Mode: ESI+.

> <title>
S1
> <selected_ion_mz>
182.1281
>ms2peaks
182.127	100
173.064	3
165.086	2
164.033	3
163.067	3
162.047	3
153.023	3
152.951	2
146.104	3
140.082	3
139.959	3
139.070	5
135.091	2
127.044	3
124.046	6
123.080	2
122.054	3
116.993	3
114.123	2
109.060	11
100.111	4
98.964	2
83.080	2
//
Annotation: Neutral losses: C3H6 to 140.082. Fragments with one fitting formula: 135.091 C8H11N2+, 123.080 C8H11O+, 100.111 C6H14N+. Retention 147 s.

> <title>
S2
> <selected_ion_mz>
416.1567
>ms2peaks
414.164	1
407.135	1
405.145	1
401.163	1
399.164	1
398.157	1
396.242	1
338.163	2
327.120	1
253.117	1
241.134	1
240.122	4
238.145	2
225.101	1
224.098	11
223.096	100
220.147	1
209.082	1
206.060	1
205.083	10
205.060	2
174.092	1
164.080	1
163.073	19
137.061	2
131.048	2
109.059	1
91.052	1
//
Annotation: Unassigned. Retention 142 s.

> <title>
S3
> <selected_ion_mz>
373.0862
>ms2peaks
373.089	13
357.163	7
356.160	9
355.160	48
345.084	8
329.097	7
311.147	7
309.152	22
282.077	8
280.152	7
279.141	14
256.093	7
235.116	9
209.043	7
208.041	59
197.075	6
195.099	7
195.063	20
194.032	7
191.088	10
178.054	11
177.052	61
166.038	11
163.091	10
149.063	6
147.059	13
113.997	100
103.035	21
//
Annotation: Best ion formula, uncertain: C18H17N2O5S+. Another ion of the same compound would help confirm this. Retention 141 s.

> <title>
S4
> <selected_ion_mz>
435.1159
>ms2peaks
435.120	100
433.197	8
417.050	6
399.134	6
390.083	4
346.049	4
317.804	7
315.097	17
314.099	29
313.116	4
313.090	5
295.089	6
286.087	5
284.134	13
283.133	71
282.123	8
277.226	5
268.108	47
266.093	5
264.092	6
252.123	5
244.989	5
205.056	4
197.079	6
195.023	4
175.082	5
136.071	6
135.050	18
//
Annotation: Ranked ion formulas (unconfirmed): C19H23N4O4S2+, score 0.10. Retention 112 s.

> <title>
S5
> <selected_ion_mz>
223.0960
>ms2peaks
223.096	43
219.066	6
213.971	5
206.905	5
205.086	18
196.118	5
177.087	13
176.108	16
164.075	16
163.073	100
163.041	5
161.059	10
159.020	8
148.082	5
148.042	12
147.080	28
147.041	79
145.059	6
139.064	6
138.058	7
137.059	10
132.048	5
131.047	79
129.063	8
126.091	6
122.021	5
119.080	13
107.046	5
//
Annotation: Ion formula C12H15O4+; adduct and structure open. This scan alone may not settle the call. Much of the strong signal is not assigned to this ion. Retention 142 s.

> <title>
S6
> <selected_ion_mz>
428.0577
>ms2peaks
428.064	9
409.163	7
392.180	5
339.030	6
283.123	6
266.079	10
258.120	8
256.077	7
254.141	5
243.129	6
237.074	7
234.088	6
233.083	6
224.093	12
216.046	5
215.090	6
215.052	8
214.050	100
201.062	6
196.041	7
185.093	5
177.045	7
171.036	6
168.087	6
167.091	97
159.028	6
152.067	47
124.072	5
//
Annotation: No annotation. Retention 127 s.

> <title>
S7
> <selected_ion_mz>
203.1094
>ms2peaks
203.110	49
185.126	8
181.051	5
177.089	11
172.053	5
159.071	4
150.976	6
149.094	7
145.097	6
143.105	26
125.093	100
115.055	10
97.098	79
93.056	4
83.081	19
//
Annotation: Best ion formula, uncertain: C10H19O2S+. This spectrum alone may not be enough to confirm it. Much of the strong signal is not assigned to this ion. Retention 168 s.

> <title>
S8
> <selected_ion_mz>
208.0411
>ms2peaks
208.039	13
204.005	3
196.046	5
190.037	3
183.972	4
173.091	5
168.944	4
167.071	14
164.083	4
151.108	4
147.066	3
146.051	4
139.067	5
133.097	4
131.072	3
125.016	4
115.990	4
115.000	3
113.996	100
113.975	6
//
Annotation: Ion formula C10H10NO2S+; adduct and structure open. May be an in-source fragment. Much of the strong signal is not assigned to this ion. Retention 141 s.

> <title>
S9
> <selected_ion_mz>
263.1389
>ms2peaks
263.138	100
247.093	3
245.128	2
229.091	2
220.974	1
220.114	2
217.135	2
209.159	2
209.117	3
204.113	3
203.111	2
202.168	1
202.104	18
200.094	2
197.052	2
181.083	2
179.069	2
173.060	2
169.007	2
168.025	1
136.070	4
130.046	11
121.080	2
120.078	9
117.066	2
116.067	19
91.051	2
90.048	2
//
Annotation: Best ion formula, uncertain: C14H19N2O3+. Retention 141 s.

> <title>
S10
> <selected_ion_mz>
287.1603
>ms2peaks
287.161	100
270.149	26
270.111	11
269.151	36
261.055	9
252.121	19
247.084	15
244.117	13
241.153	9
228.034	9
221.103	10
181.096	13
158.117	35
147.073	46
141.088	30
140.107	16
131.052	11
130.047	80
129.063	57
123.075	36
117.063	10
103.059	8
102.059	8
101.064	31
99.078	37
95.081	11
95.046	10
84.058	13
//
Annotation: Ion formula C13H23N2O5+; adduct and structure open. Retention 119 s.

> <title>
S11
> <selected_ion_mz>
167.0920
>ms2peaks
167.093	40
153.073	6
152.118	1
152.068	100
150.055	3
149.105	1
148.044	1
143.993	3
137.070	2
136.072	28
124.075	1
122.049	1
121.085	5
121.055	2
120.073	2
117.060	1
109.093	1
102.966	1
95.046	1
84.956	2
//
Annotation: Ranked ion formulas (unconfirmed): C6H15O5+, score 0.62. If right, neutral C6H14O5, [M+H]+. Retention 158 s.

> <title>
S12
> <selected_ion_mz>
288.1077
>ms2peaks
271.161	8
253.071	9 [C12H13O6+ loss of H2O + NH3]
243.043	7
235.065	15
217.048	8 [C12H9O4+ loss of H9NO3]
196.100	7
194.065	41 [C6H12NO6+ loss of C6H6O]
187.033	8
187.008	7
185.048	7
182.029	7 [C4H8NO7+]
178.043	7
177.037	18
174.017	15
173.027	10
160.029	7
159.028	100 [C6H7O5+]
158.998	7
147.072	7
141.017	14 [C6H5O4+]
138.052	7
119.043	8
107.045	13
97.023	7
95.079	9
95.044	17
85.023	10
75.040	8
//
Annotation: Best ion formula, uncertain: C12H18NO7+. Retention 108 s.

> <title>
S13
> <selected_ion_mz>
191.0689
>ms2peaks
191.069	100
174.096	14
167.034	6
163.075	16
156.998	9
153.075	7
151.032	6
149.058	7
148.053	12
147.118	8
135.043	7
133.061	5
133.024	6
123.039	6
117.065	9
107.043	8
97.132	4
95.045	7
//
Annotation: Best ion formula, uncertain: C11H11O3+. This spectrum alone may not be enough to confirm it. Retention 160 s.

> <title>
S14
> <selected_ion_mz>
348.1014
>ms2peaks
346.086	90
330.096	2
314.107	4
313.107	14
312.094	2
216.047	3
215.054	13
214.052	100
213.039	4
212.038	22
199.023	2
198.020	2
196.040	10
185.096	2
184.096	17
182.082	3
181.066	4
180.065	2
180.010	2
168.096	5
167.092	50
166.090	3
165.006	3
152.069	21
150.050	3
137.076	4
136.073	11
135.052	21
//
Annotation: Likely formula C16H17N3O4S ([M+H]+, ion C16H18N3O4S+). Retention 134 s.

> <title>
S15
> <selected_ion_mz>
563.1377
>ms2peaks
485.051	6
462.963	11
458.004	6
439.165	5
387.017	5
366.167	5
366.027	5
362.082	9
362.015	6
343.988	6
342.056	5
337.100	13
323.109	13 [C14H20NaO7+]
323.009	10
321.083	8
310.957	6
294.069	14 [C12H15NaO7+•]
293.062	100 [C12H14NaO7+]
280.046	11
261.145	5 [C14H22NaO3+]
243.008	6
217.034	5 [C8H9O7+]
207.091	8
207.052	5
200.025	18
199.021	43 [C6H8NaO6+]
184.050	7
84.028	9
//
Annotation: [2M+Na]+ of C12H14O7; a weak lead is Phenyl glucuronide, O=C(O)C1OC(Oc2ccccc2)C(O)C(O)C1O or something close to it. Another ion of the same compound would help confirm this. Retention 109 s.

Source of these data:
Organism or sample type: Homo sapiens
Acquired on: maXis
This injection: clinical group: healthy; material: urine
Data set: DrugMetabolism
